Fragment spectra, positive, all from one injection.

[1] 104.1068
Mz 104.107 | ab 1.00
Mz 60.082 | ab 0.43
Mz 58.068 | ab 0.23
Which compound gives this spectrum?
Best ion formula, uncertain: C5H14NO+. This scan alone may not settle the call. Eluted at 1.3 min.

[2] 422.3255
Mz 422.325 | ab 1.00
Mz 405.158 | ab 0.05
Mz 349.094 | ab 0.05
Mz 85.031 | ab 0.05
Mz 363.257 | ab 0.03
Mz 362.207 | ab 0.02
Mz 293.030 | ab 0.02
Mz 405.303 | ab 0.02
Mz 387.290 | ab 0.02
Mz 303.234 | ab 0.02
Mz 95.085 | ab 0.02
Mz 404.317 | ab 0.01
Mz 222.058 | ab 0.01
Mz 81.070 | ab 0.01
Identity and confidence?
Best ion formula, uncertain: C25H44NO4+. Eluted at 1.1 min.

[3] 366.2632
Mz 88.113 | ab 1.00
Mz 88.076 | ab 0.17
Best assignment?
Best ion formula, uncertain: C21H36NO4+. Eluted at 1.2 min.
Annotated peaks: 88.076: C4H10NO+ | 88.113: C5H14N+

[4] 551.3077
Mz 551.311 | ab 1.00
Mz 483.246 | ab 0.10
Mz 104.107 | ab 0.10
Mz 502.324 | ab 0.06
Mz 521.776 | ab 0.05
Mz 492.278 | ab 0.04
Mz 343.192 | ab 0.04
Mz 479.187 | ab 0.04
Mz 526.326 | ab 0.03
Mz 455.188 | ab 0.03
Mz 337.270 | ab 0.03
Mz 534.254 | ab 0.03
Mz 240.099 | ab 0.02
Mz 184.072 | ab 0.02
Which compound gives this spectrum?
Precursor loses C5H8 to 483.246. By mass alone: 104.107 C5H14NO+. Commonly read as 104.107 (choline), though other structures fit. Eluted at 1.4 min.

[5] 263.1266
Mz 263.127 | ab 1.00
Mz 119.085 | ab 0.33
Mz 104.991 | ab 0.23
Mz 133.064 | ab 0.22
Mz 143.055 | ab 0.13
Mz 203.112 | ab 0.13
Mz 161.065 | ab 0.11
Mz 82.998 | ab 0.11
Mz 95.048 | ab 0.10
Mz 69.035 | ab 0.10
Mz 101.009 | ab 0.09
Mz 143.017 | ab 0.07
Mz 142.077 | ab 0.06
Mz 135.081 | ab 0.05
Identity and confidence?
By mass alone: 135.081 C9H11O+, 119.085 C9H11+. Eluted at 1.2 min.

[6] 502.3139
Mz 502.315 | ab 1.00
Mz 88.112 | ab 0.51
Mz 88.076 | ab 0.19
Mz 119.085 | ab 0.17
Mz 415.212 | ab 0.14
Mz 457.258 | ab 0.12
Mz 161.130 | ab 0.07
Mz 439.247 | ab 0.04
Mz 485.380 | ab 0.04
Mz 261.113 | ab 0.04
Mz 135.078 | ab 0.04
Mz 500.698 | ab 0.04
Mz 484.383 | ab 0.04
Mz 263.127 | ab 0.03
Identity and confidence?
Precursor loses C2H7N to 457.258. By mass alone: 119.085 C9H11+, 88.112 C5H14N+, 88.076 C4H10NO+. Candidate ion formulas, none certain: C29H44NO6+ 0.24. Eluted at 1.1 min.

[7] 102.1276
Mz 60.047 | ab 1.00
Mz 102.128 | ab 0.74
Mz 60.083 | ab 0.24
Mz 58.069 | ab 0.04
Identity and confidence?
Best ion formula, uncertain: C6H16N+. Some main peaks are unassigned, so the spectrum may be mixed. Eluted at 1.2 min.

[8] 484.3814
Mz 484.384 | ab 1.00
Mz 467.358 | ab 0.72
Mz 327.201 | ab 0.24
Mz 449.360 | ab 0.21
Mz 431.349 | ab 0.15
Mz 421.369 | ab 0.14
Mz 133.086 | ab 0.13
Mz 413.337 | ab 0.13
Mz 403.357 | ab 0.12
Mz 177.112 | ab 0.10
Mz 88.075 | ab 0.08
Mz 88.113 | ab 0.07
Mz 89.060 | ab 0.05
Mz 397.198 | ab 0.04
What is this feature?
By mass alone: 89.060 C4H9O2+, 88.113 C5H14N+, 88.075 C4H10NO+. Eluted at 1.2 min.

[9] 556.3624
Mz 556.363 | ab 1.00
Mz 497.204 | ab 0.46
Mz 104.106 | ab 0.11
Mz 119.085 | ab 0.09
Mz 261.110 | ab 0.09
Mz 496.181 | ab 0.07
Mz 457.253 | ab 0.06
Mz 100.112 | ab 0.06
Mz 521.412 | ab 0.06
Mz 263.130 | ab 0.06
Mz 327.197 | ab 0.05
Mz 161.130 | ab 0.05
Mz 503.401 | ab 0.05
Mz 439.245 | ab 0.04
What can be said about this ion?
By mass alone: 119.085 C9H11+, 104.106 C5H14NO+, 100.112 C6H14N+. Commonly read as 104.106 (choline), though other structures fit. Eluted at 1.1 min.

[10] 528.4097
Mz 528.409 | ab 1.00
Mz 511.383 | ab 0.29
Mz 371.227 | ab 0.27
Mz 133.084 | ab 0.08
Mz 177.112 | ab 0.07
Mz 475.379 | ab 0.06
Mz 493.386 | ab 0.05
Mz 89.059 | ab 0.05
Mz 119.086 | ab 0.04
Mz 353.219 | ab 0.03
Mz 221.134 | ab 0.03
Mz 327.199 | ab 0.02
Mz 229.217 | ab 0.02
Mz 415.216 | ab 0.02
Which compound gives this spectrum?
Tentatively CCCCCCCCCCOCCOCCOCCOCCOCCOCCOCCOCCO or a related isomer (C26H54O9, [M+NH4]+). Eluted at 1.1 min.
Annotated peaks: 89.059: C4H9O2+ | 119.086: C9H11+ | 133.084: C6H13O3+ | 177.112: C8H17O4+ | 221.134: C17H17+ | 229.217: C14H29O2+ | 327.199: C14H31O8+ | 371.227: C16H35O9+ | 511.383: C26H55O9+ (loss of NH3) | 528.409: precursor
Structure candidates for C26H54O9 [M+NH4]+, most likely first: CCCCCCCCCCOCCOCCOCCOCCOCCOCCOCCOCCO: 54% | CC(C)CCCCCCCOCCOCCOCCOCCOCCOCCOCCOCCO: 4% | CCCCCC(CCC)COCCOCCOCCOCCOCCOCCOCCOCCO: 4% | none of these: 38%

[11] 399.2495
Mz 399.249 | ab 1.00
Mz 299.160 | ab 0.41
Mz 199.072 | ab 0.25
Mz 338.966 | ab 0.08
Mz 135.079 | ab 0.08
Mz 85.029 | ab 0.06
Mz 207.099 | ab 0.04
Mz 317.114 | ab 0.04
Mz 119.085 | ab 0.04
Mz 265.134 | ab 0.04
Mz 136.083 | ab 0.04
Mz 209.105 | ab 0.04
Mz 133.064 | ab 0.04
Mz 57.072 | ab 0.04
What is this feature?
Tentatively Tri(butoxyethyl)phosphate, CCCCOCCOP(=O)(OCCOCCCC)OCCOCCCC (C18H39O7P, [M+H]+). Eluted at 1.2 min.
Annotated peaks: 85.029: C4H5O2+ | 119.085: C9H11+ | 133.064: C9H9O+ | 199.072: C6H16O5P+ | 299.160: C12H28O6P+ | 399.249: precursor
Structure candidates for C18H39O7P [M+H]+, most likely first: Tri(butoxyethyl)phosphate, CCCCOCCOP(=O)(OCCOCCCC)OCCOCCCC: 68% | tris[1-(2-methylpropoxy)ethyl] phosphate, CC(C)COC(C)OP(=O)(OC(C)OCC(C)C)OC(C)OCC(C)C: 7% | none of these: 25%

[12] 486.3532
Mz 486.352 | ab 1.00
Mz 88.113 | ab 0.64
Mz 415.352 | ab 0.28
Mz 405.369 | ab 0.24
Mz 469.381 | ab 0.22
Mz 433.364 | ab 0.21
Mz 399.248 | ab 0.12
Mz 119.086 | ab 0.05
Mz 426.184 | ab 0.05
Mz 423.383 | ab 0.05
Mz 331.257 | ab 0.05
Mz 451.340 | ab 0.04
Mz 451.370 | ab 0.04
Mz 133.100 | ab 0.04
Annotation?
By mass alone: 119.086 C9H11+, 88.113 C5H14N+. Eluted at 1.2 min.

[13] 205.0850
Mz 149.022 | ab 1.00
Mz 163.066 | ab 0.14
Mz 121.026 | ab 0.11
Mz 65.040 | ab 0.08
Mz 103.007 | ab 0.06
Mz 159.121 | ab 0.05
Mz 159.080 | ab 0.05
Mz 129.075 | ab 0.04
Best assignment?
Ion C12H13O3+, likely [M+H]+ of C12H12O3; structure open. Eluted at 1.1 min.
Annotated peaks: 149.022: C8H5O3+ (loss of C4H8) | 159.080: C11H11O+ (loss of CH2O2)

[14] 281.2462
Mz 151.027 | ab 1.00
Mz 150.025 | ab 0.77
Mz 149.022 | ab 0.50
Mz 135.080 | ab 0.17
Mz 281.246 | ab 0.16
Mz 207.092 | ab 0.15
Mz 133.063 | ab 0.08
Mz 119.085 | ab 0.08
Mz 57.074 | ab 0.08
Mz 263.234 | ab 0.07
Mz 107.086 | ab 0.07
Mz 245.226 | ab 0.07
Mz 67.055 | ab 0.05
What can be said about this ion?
By mass alone: 107.086 C8H11+. Eluted at 1.1 min.

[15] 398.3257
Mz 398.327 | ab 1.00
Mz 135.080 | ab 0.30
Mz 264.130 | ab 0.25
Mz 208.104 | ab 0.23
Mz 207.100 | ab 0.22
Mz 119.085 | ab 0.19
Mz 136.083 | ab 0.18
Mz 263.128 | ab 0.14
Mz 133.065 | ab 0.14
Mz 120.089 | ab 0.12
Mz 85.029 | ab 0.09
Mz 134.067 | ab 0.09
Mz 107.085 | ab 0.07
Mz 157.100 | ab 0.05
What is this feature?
Best ion formula, uncertain: C23H44NO4+. Eluted at 1.2 min.
Annotated peaks: 85.029: C4H5O2+ | 107.085: C8H11+ | 119.085: C9H11+ | 133.065: C9H9O+ | 135.080: C9H11O+ | 157.100: C12H13+ | 207.100: C12H15O3+ | 398.327: precursor

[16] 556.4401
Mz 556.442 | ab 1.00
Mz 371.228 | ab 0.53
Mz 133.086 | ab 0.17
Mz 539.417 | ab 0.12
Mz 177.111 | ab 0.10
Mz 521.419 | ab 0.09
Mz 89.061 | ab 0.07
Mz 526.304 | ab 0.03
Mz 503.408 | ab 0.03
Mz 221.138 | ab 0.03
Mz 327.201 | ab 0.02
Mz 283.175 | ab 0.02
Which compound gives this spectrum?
[M+NH4]+ of C28H58O9; probably Octaethylene glycol monododecyl ether, CCCCCCCCCCCCOCCOCCOCCOCCOCCOCCOCCOCCO or a near isomer. Likely class: Organooxygen compounds. Eluted at 1.6 min.
Annotated peaks: 89.061: C4H9O2+ | 133.086: C6H13O3+ | 177.111: C8H17O4+ | 221.138: C10H21O5+ | 283.175: C12H27O7+ | 327.201: C14H31O8+ | 371.228: C16H35O9+ | 539.417: C28H59O9+ (loss of NH3) | 556.442: precursor
Structure candidates for C28H58O9 [M+NH4]+, most likely first: Octaethylene glycol monododecyl ether, CCCCCCCCCCCCOCCOCCOCCOCCOCCOCCOCCOCCO: 70% | none of these: 30%

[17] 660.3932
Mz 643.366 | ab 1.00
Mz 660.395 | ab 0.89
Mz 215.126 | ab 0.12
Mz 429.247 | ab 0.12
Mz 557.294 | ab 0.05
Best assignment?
Tentatively CC1(C)COC(=O)CCCCC(=O)OCC(C)(C)COC(=O)CCCCC(=O)OCC(C)(C)COC(=O)CCCCC(=O)OC1 (C33H54O12, [M+NH4]+). Eluted at 1.3 min.
Annotated peaks: 215.126: C11H19O4+ | 429.247: C22H37O8+ | 557.294: C28H45O11+ | 643.366: C33H55O12+ (loss of NH3) | 660.395: precursor
Structure candidates for C33H54O12 [M+NH4]+, most likely first: CC1(C)COC(=O)CCCCC(=O)OCC(C)(C)COC(=O)CCCCC(=O)OCC(C)(C)COC(=O)CCCCC(=O)OC1: 55% | CC1CCOC(=O)CCCCC(=O)OCC(C)(C)COC(=O)CCCCC(=O)OCC(C)(C)COC(=O)CCCCC(=O)OC1 (in silico): 3% | none of these: 42%

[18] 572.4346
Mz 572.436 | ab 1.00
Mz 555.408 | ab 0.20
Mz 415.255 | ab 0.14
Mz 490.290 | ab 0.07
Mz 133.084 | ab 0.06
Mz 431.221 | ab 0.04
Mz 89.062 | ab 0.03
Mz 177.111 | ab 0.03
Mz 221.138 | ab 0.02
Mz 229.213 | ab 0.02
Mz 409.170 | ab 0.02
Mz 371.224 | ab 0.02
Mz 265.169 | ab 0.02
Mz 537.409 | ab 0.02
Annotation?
Best ion formula, uncertain: C28H62NO10+. The call may need more than this one scan. Eluted at 1.1 min.
Annotated peaks: 177.111: C8H17O4+ | 221.138: C10H21O5+ | 415.255: C18H39O10+ | 555.408: C28H59O10+ (loss of NH3) | 572.436: precursor
Structure candidates for C28H58O10 [M+NH4]+, most likely first: CCCCCCCCCCOCCOCCOCCOCCOCCOCCOCCOCCOCCO: 22% | none of these: 78%

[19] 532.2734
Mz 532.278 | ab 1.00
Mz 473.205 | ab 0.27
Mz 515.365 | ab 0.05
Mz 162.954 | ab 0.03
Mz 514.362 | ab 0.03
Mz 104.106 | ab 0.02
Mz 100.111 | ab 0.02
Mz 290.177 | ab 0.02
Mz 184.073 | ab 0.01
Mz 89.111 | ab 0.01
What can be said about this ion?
By mass alone: 104.106 C5H14NO+, 100.111 C6H14N+. Eluted at 1.1 min.

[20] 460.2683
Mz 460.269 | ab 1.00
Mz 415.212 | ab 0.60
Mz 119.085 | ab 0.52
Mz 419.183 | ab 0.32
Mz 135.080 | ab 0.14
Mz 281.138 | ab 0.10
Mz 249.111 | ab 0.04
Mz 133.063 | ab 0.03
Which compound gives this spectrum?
Best ion formula, uncertain: C26H38NO6+. Eluted at 1.1 min.
Annotated peaks: 119.085: C9H11+ | 135.080: C9H11O+ | 249.111: C14H17O4+ | 281.138: C15H21O5+ | 415.212: C24H31O6+ (loss of C2H7N) | 460.269: precursor

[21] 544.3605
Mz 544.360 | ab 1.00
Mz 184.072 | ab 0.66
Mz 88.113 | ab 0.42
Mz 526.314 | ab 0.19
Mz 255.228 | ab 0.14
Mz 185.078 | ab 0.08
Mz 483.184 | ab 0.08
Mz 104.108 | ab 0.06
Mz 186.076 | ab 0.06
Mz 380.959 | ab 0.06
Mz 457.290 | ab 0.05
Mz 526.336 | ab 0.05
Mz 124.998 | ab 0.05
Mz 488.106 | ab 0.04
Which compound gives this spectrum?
By mass alone: 104.108 C5H14NO+, 88.113 C5H14N+. Eluted at 1.1 min.

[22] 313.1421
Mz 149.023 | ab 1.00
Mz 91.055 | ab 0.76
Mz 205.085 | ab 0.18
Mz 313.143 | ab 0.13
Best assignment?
Tentatively Benzyl butyl phthalate, CCCCOC(=O)c1ccccc1C(=O)OCc1ccccc1 or a related isomer (C19H20O4, [M+H]+). Eluted at 1.1 min.
Annotated peaks: 91.055: C7H7+ | 149.023: C8H5O3+ | 205.085: C12H13O3+ | 313.143: precursor
Structure candidates for C19H20O4 [M+H]+, most likely first: Benzyl butyl phthalate, CCCCOC(=O)c1ccccc1C(=O)OCc1ccccc1: 58% | none of these: 42%

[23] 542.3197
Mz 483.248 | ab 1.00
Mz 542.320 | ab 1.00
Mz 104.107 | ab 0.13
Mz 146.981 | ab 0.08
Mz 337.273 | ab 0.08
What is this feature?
Ion C26H50NNaO7P+, likely [M+Na]+ of C26H50NO7P; structure open. Eluted at 1.4 min.
Annotated peaks: 104.107: C5H14NO+ | 146.981: C2H5NaO4P+ | 483.248: C23H41NaO7P+ (loss of C3H9N) | 542.320: precursor

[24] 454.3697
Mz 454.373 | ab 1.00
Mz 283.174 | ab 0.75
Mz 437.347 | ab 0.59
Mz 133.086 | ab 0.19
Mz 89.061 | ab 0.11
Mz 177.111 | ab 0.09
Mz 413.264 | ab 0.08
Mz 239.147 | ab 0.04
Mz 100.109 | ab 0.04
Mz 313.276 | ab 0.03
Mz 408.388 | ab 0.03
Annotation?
Tentatively CCCCCCCCCCCOCCOCCOCCOCCOCCOCCO or a related isomer (C23H48O7, [M+NH4]+). Likely class: Organooxygen compounds. Eluted at 1.4 min.
Annotated peaks: 133.086: C6H13O3+ | 177.111: C8H17O4+ | 239.147: C10H23O6+ | 283.174: C12H27O7+ | 437.347: C23H49O7+ (loss of NH3) | 454.373: precursor
Structure candidates for C23H48O7 [M+NH4]+, most likely first: CCCCCCCCCCCOCCOCCOCCOCCOCCOCCO: 39% | CCCCCCCCCC(C)OCCOCCOCCOCCOCCOCCO (in silico): 3% | none of these: 58%

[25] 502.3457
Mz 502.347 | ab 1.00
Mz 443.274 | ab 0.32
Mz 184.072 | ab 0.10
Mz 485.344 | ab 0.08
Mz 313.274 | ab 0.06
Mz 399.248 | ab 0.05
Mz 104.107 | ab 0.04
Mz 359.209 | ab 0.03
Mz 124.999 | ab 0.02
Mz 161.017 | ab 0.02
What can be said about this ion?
Precursor loses C3H9N to 443.274. By mass alone: 104.107 C5H14NO+. Eluted at 1.6 min.

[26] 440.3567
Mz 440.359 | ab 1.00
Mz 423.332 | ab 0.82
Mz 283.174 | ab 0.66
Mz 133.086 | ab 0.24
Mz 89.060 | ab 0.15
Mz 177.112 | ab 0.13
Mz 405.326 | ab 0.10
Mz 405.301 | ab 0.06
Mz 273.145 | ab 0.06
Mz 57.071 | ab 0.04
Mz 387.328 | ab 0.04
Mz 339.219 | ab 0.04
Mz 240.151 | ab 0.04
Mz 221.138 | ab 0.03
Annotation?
Tentatively CCCCCCCCCCOCCOCCOCCOCCOCCOCCO or a related isomer (C22H46O7, [M+NH4]+). Eluted at 1.1 min.
Annotated peaks: 89.060: C4H9O2+ | 133.086: C6H13O3+ | 177.112: C8H17O4+ | 221.138: C10H21O5+ | 283.174: C12H27O7+ | 423.332: C22H47O7+ (loss of NH3) | 440.359: precursor
Structure candidates for C22H46O7 [M+NH4]+, most likely first: CCCCCCCCCCOCCOCCOCCOCCOCCOCCO: 58% | CC(C)CCCCCCCOCCOCCOCCOCCOCCOCCO: 5% | CCCCCC(CCC)COCCOCCOCCOCCOCCOCCO: 3% | none of these: 34%

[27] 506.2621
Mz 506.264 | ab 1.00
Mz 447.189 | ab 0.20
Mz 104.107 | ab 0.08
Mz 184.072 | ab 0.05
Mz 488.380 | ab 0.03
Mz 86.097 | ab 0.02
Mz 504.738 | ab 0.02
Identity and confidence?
Probably LPC 14:0, C22H46NO7P, as [M+K]+. Eluted at 1.1 min.
Annotated peaks: 86.097: C5H12N+ | 104.107: C5H14NO+ | 447.189: C19H37KO7P+ (loss of C3H9N) | 506.264: precursor

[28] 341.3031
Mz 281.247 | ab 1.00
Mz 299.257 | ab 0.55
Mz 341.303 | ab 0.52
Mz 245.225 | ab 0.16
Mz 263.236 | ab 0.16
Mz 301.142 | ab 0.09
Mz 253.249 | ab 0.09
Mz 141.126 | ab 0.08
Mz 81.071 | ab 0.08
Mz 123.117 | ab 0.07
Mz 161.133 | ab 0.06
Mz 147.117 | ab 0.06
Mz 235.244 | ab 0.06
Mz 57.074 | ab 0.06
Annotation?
Ion C21H41O3+, likely [M+H]+ of C21H40O3; structure open. Eluted at 1.1 min.
Annotated peaks: 81.071: C6H9+ | 123.117: C9H15+ | 141.126: C9H17O+ | 147.117: C11H15+ | 161.133: C12H17+ | 245.225: C18H29+ (loss of C3H12O3) | 263.236: C18H31O+ (loss of C3H10O2) | 281.247: C18H33O2+ (loss of C3H8O) | 299.257: C18H35O3+ (loss of C3H6) | 341.303: precursor

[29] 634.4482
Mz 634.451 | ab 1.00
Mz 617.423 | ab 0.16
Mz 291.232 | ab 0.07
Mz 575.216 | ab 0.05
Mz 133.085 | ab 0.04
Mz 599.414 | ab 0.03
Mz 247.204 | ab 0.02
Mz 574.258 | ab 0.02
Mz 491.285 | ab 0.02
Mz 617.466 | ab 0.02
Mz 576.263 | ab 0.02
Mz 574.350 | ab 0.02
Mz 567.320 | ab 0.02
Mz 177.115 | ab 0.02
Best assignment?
Tentatively Nonoxynol-9, CCCCCCCCCc1ccc(OCCOCCOCCOCCOCCOCCOCCOCCOCCO)cc1 (C33H60O10, [M+NH4]+). Eluted at 1.3 min.
Annotated peaks: 133.085: C6H13O3+ | 177.115: C11H15NO+• | 247.204: C17H27O+ | 291.232: C19H31O2+ | 491.285: C24H43O10+ | 599.414: C33H59O9+ (loss of H2O + NH3) | 617.423: C33H61O10+ (loss of NH3) | 634.451: precursor
Structure candidates for C33H60O10 [M+NH4]+, most likely first: Nonoxynol-9, CCCCCCCCCc1ccc(OCCOCCOCCOCCOCCOCCOCCOCCOCCO)cc1: 58% | none of these: 42%

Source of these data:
Preparation in this study: Serum lipid extraction.
Method: LC-QTOF positive mode
Run type: pooled QC
Project: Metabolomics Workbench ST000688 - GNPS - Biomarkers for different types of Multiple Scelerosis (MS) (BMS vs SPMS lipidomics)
Keywords: Metabolomics Workbench, ST000688, MS analysis
Repository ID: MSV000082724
